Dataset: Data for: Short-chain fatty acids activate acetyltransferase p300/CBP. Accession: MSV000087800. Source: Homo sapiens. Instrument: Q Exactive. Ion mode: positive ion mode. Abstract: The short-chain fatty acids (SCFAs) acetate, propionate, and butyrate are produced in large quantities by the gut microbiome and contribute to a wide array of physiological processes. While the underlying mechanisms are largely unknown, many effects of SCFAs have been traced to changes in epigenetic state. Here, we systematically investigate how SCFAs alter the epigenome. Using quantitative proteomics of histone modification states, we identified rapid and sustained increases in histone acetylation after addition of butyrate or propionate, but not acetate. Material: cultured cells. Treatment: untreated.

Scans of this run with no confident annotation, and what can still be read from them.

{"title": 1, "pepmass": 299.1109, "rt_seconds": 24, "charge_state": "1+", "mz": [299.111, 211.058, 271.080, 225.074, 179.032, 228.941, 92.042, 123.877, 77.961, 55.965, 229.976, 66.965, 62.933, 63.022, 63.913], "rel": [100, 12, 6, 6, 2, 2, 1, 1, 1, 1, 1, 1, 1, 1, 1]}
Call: Tentatively Triethyl citrate, CCOC(=O)CC(O)(CC(=O)OCC)C(=O)OCC (C12H20O7, [M+Na]+). A better scan would help confirm this.
Fragment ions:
- 63.022: C5H3+
- 179.032: C7H8NaO4+
- 211.058: C8H12NaO5+
- 225.074: C9H14NaO5+
- 271.080: C10H16NaO7+
- 299.111: C12H20NaO7+ (precursor)
Candidates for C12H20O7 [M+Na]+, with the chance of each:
- Triethyl citrate, CCOC(=O)CC(O)(CC(=O)OCC)C(=O)OCC 66%
- something else 34%

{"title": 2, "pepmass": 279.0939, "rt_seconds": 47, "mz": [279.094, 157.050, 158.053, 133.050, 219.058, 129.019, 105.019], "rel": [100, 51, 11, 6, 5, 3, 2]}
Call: Ion formula probably C18H16OP+.

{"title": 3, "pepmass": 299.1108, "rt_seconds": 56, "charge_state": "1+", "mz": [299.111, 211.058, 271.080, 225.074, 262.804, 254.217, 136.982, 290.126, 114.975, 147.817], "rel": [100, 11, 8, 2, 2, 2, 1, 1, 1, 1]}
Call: [M+Na]+ of C12H20O7, probably Triethyl citrate, CCOC(=O)CC(O)(CC(=O)OCC)C(=O)OCC. Class: Carboxylic acids and derivatives.
Fragment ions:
- 211.058: C8H12NaO5+
- 225.074: C9H14NaO5+
- 271.080: C10H16NaO7+
- 299.111: C12H20NaO7+ (precursor)
Candidates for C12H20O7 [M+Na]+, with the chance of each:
- Triethyl citrate, CCOC(=O)CC(O)(CC(=O)OCC)C(=O)OCC 90%
- something else 10%

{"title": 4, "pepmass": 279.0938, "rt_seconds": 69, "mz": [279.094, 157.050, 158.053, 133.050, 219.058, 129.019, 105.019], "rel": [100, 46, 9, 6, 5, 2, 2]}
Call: Ion formula probably C18H16OP+.

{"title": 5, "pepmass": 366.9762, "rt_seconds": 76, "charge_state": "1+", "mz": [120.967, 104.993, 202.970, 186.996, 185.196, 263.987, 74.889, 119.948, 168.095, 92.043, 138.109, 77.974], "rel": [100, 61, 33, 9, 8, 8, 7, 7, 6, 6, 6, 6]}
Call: Likely salt cluster ion: C6H12O10PNa4+.

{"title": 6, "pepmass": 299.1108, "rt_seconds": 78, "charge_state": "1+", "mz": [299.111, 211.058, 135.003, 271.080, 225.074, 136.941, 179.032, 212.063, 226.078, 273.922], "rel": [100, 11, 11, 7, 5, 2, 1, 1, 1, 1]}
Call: [M+Na]+ of C12H20O7, probably Triethyl citrate, CCOC(=O)CC(O)(CC(=O)OCC)C(=O)OCC. Class: Carboxylic acids and derivatives.
Fragment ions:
- 179.032: C7H8NaO4+
- 211.058: C8H12NaO5+
- 225.074: C9H14NaO5+
- 271.080: C10H16NaO7+
- 299.111: C12H20NaO7+ (precursor)
Candidates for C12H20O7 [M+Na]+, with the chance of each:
- Triethyl citrate, CCOC(=O)CC(O)(CC(=O)OCC)C(=O)OCC 87%
- something else 13%

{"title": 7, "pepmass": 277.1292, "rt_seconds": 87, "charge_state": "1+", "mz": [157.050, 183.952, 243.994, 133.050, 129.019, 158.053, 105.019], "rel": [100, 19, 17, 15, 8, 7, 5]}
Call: Likely Triethyl citrate, CCOC(=O)CC(O)(CC(=O)OCC)C(=O)OCC or a close isomer (C12H20O7, [M+H]+).
Fragment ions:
- 105.019: C3H5O4+
- 129.019: C5H5O4+
- 133.050: C5H9O4+
Candidates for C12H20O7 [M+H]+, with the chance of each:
- Triethyl citrate, CCOC(=O)CC(O)(CC(=O)OCC)C(=O)OCC 37%
- something else 63%

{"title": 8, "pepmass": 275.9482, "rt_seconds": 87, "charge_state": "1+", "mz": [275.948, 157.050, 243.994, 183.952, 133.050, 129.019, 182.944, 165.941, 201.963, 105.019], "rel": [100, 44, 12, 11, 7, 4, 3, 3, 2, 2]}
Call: Not annotated.

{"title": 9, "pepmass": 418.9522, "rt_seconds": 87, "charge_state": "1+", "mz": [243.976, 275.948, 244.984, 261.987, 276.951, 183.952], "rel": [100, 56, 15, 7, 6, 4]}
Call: Likely inorganic or metal-containing ion.

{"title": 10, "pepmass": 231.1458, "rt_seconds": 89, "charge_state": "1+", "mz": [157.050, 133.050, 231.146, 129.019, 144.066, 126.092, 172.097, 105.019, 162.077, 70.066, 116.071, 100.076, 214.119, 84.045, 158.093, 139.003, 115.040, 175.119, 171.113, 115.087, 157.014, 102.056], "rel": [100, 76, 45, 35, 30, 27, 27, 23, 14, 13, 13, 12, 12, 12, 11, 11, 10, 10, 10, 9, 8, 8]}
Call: The ion is C9H19N4O3+. A better scan would help confirm this.

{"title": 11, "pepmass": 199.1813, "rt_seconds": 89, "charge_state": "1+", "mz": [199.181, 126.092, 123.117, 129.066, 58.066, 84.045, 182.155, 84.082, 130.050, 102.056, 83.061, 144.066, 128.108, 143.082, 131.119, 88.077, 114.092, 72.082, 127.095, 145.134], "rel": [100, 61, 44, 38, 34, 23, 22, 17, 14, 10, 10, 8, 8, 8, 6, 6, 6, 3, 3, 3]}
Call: C11H23N2O+; most likely C11H22N2O as [M+H]+. No structure assigned.
Fragment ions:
- 58.066: C3H8N+
- 72.082: C4H10N+
- 83.061: C4H7N2+
- 84.045: C4H6NO+
- 84.082: C5H10N+
- 88.077: C4H10NO+
- 114.092: C6H12NO+
- 123.117: C9H15+
- 126.092: C7H12NO+
- 128.108: C7H14NO+
- 131.119: C6H15N2O+
- 145.134: C7H17N2O+
- 182.155: C11H20NO+
- 199.181: C11H23N2O+ (precursor)
Candidates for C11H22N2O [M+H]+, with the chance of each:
- N-(2,2,6,6-tetramethylpiperidin-4-yl)acetamide, CC(=O)NC1CC(C)(C)NC(C)(C)C1 44%
- something else 56%

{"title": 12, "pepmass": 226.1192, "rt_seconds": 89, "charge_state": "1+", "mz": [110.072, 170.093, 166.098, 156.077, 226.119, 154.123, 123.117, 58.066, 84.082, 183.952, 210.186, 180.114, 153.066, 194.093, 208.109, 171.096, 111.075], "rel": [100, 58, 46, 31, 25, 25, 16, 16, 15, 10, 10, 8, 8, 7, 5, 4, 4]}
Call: Tentatively methyl 3-(1H-imidazol-5-yl)-2-(propanoylamino)propanoate, CCC(=O)NC(Cc1cnc[nH]1)C(=O)OC (C10H15N3O3, [M+H]+). Class: Carboxylic acids and derivatives.
Fragment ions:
- 58.066: C3H8N+
- 84.082: C5H10N+
- 110.072: C5H8N3+
- 123.117: C9H15+
- 153.066: C7H9N2O2+
- 154.123: C9H16NO+
- 156.077: C6H10N3O2+
- 166.098: C8H12N3O+
- 170.093: C7H12N3O2+
- 180.114: C9H14N3O+
- 194.093: C9H12N3O2+
- 208.109: C10H14N3O2+
- 226.119: C10H16N3O3+ (precursor)
Candidates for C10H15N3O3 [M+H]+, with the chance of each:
- methyl 3-(1H-imidazol-5-yl)-2-(propanoylamino)propanoate, CCC(=O)NC(Cc1cnc[nH]1)C(=O)OC 52%
- His-C4:0, CCCC(=O)NC(Cc1ncc[nH]1)C(=O)O 3%
- something else 45%

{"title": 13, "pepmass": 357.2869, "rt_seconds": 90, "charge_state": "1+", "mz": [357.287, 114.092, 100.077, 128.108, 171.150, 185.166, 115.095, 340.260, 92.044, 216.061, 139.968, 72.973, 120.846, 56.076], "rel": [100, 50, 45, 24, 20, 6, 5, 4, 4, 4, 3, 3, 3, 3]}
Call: Fragments with one fitting formula: 171.150 C9H19N2O+, 128.108 C7H14NO+, 114.092 C6H12NO+.

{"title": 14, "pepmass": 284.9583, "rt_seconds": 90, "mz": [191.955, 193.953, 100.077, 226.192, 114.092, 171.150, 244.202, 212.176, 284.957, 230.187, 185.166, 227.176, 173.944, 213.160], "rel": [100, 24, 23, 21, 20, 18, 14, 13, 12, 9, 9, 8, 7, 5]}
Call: Likely inorganic or metal-containing ion. A better scan would help confirm this.

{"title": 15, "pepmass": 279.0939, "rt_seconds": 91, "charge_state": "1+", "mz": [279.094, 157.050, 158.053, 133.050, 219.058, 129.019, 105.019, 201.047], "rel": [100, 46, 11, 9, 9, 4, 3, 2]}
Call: Ion formula probably C18H16OP+.

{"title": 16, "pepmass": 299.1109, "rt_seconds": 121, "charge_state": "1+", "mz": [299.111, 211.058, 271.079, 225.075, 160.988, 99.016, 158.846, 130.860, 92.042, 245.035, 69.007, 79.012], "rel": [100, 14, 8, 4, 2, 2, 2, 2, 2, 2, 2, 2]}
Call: Tentatively Triethyl citrate, CCOC(=O)CC(O)(CC(=O)OCC)C(=O)OCC (C12H20O7, [M+Na]+). A better scan would help confirm this.
Fragment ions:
- 211.058: C8H12NaO5+
- 225.075: C9H14NaO5+
- 271.079: C10H16NaO7+
- 299.111: C12H20NaO7+ (precursor)
Candidates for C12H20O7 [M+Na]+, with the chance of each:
- Triethyl citrate, CCOC(=O)CC(O)(CC(=O)OCC)C(=O)OCC 68%
- CCOC(=O)C(O)C1CCC(C(O)C(=O)OCC)O1 4%
- something else 28%

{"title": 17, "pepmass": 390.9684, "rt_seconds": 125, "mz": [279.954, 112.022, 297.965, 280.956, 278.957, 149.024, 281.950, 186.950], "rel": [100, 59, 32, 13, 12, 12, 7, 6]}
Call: Likely inorganic or metal-containing ion.

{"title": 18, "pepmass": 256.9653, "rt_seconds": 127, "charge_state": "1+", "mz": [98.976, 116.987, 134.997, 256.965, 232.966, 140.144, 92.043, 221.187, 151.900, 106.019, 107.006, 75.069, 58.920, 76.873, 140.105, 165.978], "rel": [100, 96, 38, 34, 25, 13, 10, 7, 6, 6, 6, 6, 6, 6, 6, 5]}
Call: Likely inorganic or metal-containing ion.

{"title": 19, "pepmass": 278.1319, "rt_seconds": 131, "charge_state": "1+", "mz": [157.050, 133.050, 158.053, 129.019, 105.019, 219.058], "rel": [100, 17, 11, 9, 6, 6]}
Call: [M+H]+ of C12H20O7, probably Triethyl citrate, CCOC(=O)CC(O)(CC(=O)OCC)C(=O)OCC. The selected precursor is its M+1 isotope peak.

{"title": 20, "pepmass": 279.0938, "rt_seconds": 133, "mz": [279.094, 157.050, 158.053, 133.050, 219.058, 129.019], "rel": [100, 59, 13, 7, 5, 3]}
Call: Ion formula probably C18H16OP+.

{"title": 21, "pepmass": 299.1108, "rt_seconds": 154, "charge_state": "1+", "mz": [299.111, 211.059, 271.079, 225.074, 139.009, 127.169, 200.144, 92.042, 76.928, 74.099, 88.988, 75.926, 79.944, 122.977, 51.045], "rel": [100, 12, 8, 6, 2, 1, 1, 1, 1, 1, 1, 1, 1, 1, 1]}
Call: Tentatively Triethyl citrate, CCOC(=O)CC(O)(CC(=O)OCC)C(=O)OCC (C12H20O7, [M+Na]+). Class: Carboxylic acids and derivatives. A better scan would help confirm this.
Fragment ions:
- 88.988: C2HO4+
- 211.059: C8H12NaO5+
- 225.074: C9H14NaO5+
- 271.079: C10H16NaO7+
- 299.111: C12H20NaO7+ (precursor)
Candidates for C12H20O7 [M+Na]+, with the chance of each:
- Triethyl citrate, CCOC(=O)CC(O)(CC(=O)OCC)C(=O)OCC 51%
- something else 49%

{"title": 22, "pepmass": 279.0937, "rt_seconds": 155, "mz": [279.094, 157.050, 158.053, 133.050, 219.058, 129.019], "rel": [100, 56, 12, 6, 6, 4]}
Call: Ion formula probably C18H16OP+.
